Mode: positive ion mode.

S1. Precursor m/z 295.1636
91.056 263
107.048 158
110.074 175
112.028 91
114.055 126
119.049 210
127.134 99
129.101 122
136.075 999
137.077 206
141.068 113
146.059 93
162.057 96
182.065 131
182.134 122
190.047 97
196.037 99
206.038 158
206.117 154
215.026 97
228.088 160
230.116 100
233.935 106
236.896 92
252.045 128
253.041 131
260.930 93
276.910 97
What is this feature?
C15H23N2O4+; most likely C15H22N2O4 as [M+H]+. No structure assigned. Likely class: Carboxylic acids and derivatives. A better scan would help confirm this. It comes off at 124 s.

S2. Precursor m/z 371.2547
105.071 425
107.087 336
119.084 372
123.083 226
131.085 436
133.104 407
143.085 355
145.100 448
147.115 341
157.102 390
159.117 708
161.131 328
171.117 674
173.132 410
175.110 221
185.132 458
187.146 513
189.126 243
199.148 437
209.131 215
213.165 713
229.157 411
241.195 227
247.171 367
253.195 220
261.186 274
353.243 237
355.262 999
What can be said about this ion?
Precursor loses H2O to 353.243. The ion is C24H35O3+. It comes off at 266 s.

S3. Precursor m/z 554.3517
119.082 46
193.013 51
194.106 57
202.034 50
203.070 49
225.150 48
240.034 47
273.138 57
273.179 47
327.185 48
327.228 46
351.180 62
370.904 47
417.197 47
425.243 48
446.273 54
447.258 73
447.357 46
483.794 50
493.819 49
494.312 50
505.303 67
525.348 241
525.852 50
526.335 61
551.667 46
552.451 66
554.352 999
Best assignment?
Formula: undetermined. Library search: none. It comes off at 456 s.

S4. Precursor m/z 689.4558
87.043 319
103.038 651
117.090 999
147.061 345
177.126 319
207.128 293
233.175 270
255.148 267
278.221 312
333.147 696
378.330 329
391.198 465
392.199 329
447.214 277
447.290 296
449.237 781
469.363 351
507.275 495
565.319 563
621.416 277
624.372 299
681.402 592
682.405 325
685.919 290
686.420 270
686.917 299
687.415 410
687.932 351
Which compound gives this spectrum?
Low-mass fragments fit 103.038 C4H7O3+, 87.043 C4H7O2+. Formula: undetermined. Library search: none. It comes off at 473 s.

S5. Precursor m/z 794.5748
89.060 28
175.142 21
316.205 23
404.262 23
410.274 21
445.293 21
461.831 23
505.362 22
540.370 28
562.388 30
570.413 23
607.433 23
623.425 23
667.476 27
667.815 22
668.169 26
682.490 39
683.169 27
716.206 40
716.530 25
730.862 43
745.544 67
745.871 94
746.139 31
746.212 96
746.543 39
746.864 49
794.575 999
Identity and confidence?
Precursor loses C6H6 to 716.530. Low-mass fragments fit 89.060 C4H9O2+. Commonly read as 89.060 (polyethylene glycol unit), though other structures fit. Formula: undetermined. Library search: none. It comes off at 647 s.

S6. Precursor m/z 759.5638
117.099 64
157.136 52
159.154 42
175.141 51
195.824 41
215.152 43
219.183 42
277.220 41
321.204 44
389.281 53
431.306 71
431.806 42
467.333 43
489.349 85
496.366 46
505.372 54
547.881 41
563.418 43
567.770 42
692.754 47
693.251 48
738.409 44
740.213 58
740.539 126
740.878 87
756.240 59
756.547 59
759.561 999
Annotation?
Tentatively the lipid PE 36:3 (C41H76NO8P, [M+NH4]+). It comes off at 695 s.

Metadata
Organism or sample type: Mus musculus
MS platform: maXis
Material: feces
Treatment: drinking water only (control)
Time: day after treatment: d11
Treatment stage: Post-treatment
Method: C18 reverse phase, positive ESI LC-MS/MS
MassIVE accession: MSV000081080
